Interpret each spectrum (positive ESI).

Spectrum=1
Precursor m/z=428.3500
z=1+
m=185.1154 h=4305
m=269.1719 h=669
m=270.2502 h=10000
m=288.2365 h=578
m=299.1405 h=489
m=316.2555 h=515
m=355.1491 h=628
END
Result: Tentative composition C28H46NO2+. A better scan would help confirm this. Some main peaks are unassigned, so the spectrum may be mixed. tR 32.6 min.

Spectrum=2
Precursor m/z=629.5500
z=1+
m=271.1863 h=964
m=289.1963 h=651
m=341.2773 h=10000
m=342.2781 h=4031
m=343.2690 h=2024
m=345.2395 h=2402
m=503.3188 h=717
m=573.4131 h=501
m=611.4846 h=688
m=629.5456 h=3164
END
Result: Tentative composition C41H73O4+. A better scan would help confirm this. Some main peaks are unassigned, so the spectrum may be mixed. tR 32.5 min.

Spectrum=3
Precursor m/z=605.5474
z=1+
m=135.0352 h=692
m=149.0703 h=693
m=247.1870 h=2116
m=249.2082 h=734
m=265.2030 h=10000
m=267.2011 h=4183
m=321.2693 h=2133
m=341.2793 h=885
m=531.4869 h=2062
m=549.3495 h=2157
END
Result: The ion is C39H73O4+. A better scan would help confirm this. tR 32.1 min.

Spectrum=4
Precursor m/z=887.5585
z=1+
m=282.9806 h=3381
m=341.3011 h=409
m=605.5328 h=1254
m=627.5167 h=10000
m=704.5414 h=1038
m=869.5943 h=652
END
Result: Likely formula C45H85O13P ([M+Na]+, ion C45H85NaO13P+). Class: Glycerophospholipids. A better scan would help confirm this. tR 33.0 min.
Assigned peaks: 282.9806 = C5H9NaO10P+ | 605.5328 = C35H73O7+ | 627.5167 = C37H71O7+

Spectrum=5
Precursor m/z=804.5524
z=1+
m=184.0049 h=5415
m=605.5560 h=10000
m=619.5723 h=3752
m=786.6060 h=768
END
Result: Tentative composition C46H79NO8P+. A better scan would help confirm this. tR 32.6 min.

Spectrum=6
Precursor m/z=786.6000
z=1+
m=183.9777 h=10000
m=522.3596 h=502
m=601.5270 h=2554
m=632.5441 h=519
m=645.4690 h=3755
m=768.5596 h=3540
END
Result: Tentative composition C44H85NO8P+. A better scan would help confirm this. tR 32.4 min.
Assigned peaks: 601.5270 = C36H74O4P+ | 768.5596 = C44H81O8P+•

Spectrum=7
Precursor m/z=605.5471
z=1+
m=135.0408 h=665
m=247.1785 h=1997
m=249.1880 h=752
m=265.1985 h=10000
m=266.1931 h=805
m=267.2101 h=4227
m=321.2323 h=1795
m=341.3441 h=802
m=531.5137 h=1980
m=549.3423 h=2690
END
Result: The ion is C39H73O4+. A better scan would help confirm this. tR 33.2 min.

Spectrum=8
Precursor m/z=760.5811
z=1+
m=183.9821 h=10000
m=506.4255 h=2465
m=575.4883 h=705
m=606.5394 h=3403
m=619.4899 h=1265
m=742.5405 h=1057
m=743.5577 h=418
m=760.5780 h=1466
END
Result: The ion is C42H83NO8P+. A better scan would help confirm this. Some main peaks are unassigned, so the spectrum may be mixed. tR 32.5 min.

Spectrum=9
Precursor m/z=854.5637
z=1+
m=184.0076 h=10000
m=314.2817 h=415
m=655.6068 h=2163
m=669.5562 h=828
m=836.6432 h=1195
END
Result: Tentative composition C50H81NO8P+. A better scan would help confirm this. tR 33.0 min.

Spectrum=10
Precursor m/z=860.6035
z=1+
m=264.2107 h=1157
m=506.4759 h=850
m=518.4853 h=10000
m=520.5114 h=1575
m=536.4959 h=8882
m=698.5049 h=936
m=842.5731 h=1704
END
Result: The ion is C46H86NO13+. tR 32.2 min.

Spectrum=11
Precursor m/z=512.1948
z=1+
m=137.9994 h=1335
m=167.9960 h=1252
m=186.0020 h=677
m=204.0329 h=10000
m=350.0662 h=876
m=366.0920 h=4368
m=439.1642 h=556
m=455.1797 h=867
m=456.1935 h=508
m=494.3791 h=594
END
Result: The ion is C20H34NO14+. A better scan would help confirm this. Some main peaks are unassigned, so the spectrum may be mixed. tR 32.4 min.

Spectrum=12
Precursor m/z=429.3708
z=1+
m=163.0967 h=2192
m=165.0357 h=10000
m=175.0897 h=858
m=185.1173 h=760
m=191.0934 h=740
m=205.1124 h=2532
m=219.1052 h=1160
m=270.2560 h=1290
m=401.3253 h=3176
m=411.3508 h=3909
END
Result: Tentative composition C29H49O2+. A better scan would help confirm this. Some main peaks are unassigned, so the spectrum may be mixed. tR 32.5 min.

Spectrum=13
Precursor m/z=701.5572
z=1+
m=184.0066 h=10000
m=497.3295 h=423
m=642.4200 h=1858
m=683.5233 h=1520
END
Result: Probably SM 34:2;O2, C39H77N2O6P, as [M+H]+. A better scan would help confirm this. tR 32.6 min.
Assigned peaks: 683.5233 = C39H74NO6P+•

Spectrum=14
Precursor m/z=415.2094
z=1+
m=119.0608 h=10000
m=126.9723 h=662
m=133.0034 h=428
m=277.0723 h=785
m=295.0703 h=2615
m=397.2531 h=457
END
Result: Tentative composition C24H31O6+. A better scan would help confirm this. Some main peaks are unassigned, so the spectrum may be mixed. tR 32.2 min.

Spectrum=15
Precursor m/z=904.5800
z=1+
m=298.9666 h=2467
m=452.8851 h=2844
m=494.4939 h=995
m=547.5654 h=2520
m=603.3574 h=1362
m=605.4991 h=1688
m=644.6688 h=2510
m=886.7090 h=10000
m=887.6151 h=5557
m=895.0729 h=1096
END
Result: Tentative composition C45H88NNaO13P+. Another ion of the same compound would help confirm this. Some main peaks are unassigned, so the spectrum may be mixed. tR 32.7 min.

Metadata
Sample origin: Homo sapiens
Mass spectrometer: LTQ Orbitrap Velos
Preparation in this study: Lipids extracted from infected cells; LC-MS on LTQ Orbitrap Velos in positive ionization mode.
Sample: time: 72 h post-infection; material: cells; strain: 2B4; treatment: icSARS-CoV infection; method: lipidomics, positive ionization, LTQ Orbitrap Velos; dose: MOI 5
Dataset: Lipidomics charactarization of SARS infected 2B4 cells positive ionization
Tags: proteomics
